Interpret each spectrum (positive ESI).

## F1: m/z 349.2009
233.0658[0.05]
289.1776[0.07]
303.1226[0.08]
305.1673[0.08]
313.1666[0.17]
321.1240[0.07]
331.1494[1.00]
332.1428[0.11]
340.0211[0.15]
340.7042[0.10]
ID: Best ion formula, uncertain: C20H29O5+. A better scan would help confirm this. Much of the strong signal is not assigned to this ion. Retention 0.5 min.

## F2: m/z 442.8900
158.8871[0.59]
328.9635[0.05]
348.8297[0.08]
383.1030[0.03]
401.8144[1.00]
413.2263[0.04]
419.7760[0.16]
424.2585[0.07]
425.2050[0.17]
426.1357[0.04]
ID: Likely inorganic or metal-containing ion. A better scan would help confirm this. Retention 5.9 min.

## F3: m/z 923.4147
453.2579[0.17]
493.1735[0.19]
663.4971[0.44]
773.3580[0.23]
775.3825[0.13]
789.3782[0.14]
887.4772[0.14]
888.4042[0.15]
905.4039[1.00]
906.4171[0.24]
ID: Mass differences fit H2O to 905.4039. Formula: undetermined. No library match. Retention 10.2 min.

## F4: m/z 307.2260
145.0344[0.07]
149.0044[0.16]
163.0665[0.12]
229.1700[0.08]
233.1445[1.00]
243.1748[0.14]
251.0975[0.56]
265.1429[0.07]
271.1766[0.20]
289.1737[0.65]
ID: The ion is C19H31O3+. A better scan would help confirm this. Much of the strong signal is not assigned to this ion. Retention 12.0 min.

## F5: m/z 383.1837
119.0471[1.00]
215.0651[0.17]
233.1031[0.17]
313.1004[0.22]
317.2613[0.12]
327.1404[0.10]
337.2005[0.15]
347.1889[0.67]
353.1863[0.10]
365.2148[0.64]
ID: Best ion formula, uncertain: C23H27O5+. A better scan would help confirm this. Much of the strong signal is not assigned to this ion. Retention 12.6 min.

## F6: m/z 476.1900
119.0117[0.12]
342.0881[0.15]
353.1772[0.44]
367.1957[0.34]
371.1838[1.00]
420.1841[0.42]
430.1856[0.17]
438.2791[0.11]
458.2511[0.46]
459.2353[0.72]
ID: Best ion formula, uncertain: C24H30NO9+. Retention 13.5 min.

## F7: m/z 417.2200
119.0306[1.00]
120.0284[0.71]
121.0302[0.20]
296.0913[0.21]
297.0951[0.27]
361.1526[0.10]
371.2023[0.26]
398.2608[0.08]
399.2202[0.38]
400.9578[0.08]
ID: Best ion formula, uncertain: C23H33N2O3S+. A better scan would help confirm this. Much of the strong signal is not assigned to this ion. Retention 13.5 min.

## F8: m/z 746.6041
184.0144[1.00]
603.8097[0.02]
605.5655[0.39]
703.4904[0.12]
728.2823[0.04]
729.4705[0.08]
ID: Ranked ion formulas (unconfirmed): C42H85NO7P+ 0.48. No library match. Retention 14.7 min.

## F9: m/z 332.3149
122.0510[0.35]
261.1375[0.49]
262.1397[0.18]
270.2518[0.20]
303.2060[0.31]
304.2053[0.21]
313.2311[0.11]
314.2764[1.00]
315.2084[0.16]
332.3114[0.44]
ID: The ion is C19H42NO3+. A better scan would help confirm this. Much of the strong signal is not assigned to this ion. Retention 15.0 min.

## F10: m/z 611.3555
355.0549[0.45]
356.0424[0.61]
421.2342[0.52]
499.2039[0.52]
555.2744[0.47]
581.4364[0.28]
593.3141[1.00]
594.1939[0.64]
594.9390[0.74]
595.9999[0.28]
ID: Formula: undetermined. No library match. Retention 15.4 min.

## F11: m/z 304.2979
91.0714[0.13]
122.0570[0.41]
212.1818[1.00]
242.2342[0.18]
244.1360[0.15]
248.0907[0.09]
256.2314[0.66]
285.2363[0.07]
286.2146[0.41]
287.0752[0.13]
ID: The ion is C21H38N+. A better scan would help confirm this. Much of the strong signal is not assigned to this ion. Retention 15.9 min.

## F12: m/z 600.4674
97.1011[0.05] "C7H13+"
111.1167[0.04] "C8H15+"
117.0909[0.11] "C6H13O2+"
131.0702[0.04]
133.0857[1.00] "C6H13O3+"
177.1119[0.27] "C8H17O4+"
184.0731[0.07]
257.2471[0.05] "C16H33O2+"
489.2367[0.10]
554.2606[0.06]
ID: Likely Polidocanol, CCCCCCCCCCCCOCCOCCOCCOCCOCCOCCOCCOCCOCCO or a close isomer (C30H62O10, [M+NH4]+). Retention 16.5 min.
Ranked candidates for C30H62O10 [M+NH4]+: Polidocanol, CCCCCCCCCCCCOCCOCCOCCOCCOCCOCCOCCOCCOCCO: 0.89 | none of these: 0.11

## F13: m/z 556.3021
91.0541[0.47] "C7H7+"
93.0698[0.44] "C7H9+"
95.0854[0.34] "C7H11+"
103.0389[0.32] "C4H7O3+"
105.0697[0.40] "C8H9+"
107.0854[0.26] "C8H11+"
119.0853[0.47] "C9H11+"
131.0853[0.39] "C10H11+"
133.1010[0.29] "C10H13+"
415.2834[1.00] "C26H39O4+"
ID: Best ion formula, uncertain: C28H47NO8P+. Retention 17.7 min.

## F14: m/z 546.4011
121.0644[0.34] "C8H9O+"
133.0856[1.00]
147.0800[0.14] "C10H11O+"
165.0907[0.44] "C10H13O2+"
177.1118[0.18]
184.0730[0.14] "C9H12O4+•"
209.1165[0.21] "C12H17O3+"
247.2049[0.45] "C17H27O+"
291.2310[0.74] "C19H31O2+"
546.4040[0.70] "precursor"
ID: Tentatively CCCCCCCCCc1ccc(OCCOCCOCCOCCOCCOCCOCCO)cc1 or a related isomer (C29H52O8, [M+NH4]+). Retention 20.4 min.
Ranked candidates for C29H52O8 [M+NH4]+: CCCCCCCCCc1ccc(OCCOCCOCCOCCOCCOCCOCCO)cc1: 0.11 | CCCCCCC(C)(C)c1ccc(OCCOCCOCCOCCOCCOCCOCCO)cc1: 0.11 | none of these: 0.78

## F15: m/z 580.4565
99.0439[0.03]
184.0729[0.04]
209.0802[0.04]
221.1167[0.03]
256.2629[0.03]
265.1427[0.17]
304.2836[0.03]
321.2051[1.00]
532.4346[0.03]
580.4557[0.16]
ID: Ranked ion formulas (unconfirmed): C34H62NO6+ 0.74. If C34H62NO6+: fragments: 321.2051 C19H29O4+, 265.1427 C15H21O4+. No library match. Retention 21.1 min.

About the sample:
Source: Homo sapiens
Acquired on: LTQ Orbitrap Velos
Preparation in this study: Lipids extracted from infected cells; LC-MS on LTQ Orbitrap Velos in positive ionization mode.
Material: cells
Dose: MOI 5
Treatment: icSARS-CoV infection
Time: 12 h post-infection
Method: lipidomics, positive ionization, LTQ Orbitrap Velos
Strain: 2B4
Study: Lipidomics charactarization of SARS infected 2B4 cells positive ionization
